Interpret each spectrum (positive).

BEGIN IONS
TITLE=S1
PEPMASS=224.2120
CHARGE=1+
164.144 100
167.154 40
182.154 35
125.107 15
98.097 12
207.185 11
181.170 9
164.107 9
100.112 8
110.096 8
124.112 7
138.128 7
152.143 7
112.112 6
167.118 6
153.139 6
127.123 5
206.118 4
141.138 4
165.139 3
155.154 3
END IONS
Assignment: Precursor loses NH3 to 207.185. C13H26N3+; most likely C13H25N3 as [M+H]+. No structure assigned. Confidence 0.87. Retention 75.5 min.
Ranked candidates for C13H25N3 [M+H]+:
  CC(C)C1N2CC3(C)CN1CC(C)(C2)C3N: 11%
  something else: 89%

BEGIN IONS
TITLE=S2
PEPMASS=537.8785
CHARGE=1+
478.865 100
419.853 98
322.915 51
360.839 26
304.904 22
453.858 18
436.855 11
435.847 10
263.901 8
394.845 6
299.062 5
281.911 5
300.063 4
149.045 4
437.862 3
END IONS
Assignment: Reads as inorganic or metal-containing ion. Confidence 0.80. Retention 75.9 min.

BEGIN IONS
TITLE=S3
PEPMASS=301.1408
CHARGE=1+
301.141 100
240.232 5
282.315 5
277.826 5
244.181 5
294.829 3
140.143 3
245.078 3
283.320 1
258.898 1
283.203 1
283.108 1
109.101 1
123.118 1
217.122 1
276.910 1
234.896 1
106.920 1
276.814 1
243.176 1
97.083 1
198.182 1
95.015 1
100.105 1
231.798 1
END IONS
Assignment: Precursor loses C4H8 to 245.078. Best ion formula, uncertain: C16H22NaO4+. The call may need more than this one scan. Retention 76.0 min.

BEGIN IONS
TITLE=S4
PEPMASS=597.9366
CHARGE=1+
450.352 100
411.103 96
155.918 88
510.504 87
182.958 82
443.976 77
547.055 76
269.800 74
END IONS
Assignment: Reads as inorganic or metal-containing ion. Confidence 0.65. Retention 76.0 min.

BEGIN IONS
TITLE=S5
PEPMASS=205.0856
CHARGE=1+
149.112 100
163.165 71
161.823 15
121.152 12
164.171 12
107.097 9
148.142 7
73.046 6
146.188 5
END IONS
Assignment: Composition C12H13O3+; not identified further. This scan alone may not settle the call. Some main peaks are unassigned, so the spectrum may be mixed. Retention 76.1 min.

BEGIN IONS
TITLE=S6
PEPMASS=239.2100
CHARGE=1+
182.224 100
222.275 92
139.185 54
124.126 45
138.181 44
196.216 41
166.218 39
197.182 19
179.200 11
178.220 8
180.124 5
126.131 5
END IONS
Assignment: Composition C14H27N2O+; not identified further. This scan alone may not settle the call. Some main peaks are unassigned, so the spectrum may be mixed. Retention 76.1 min.

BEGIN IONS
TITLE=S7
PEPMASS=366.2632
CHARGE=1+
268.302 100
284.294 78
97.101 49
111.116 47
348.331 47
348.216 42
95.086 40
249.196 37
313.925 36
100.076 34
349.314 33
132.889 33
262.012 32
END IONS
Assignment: Best ion formula, uncertain: C21H36NO4+. Retention 76.2 min.

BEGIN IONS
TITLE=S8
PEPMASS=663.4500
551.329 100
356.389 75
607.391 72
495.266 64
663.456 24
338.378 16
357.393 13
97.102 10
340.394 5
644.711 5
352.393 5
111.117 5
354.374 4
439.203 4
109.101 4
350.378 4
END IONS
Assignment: Precursor loses C4H8 to 607.391. [M+H]+ of C42H63O4P; best candidate, uncertain: Tris(2,4-di-tert-butylphenyl)phosphate, CC(C)(C)c1ccc(OP(=O)(Oc2ccc(C(C)(C)C)cc2C(C)(C)C)Oc2ccc(C(C)(C)C)cc2C(C)(C)C)c(C(C)(C)C)c1. Confidence 0.65. Retention 76.2 min.
Ranked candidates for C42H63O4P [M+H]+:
  Tris(2,4-di-tert-butylphenyl)phosphate, CC(C)(C)c1ccc(OP(=O)(Oc2ccc(C(C)(C)C)cc2C(C)(C)C)Oc2ccc(C(C)(C)C)cc2C(C)(C)C)c(C(C)(C)C)c1: 65%
  something else: 35%

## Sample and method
Sample origin: Homo sapiens
Instrument: LTQ Orbitrap Velos
Preparation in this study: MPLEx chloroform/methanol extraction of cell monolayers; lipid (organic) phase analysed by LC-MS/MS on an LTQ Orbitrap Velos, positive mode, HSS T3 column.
Material: primary human airway epithelial cells
Treatment: icMERS-CoV infection
Time: 12 h
Method: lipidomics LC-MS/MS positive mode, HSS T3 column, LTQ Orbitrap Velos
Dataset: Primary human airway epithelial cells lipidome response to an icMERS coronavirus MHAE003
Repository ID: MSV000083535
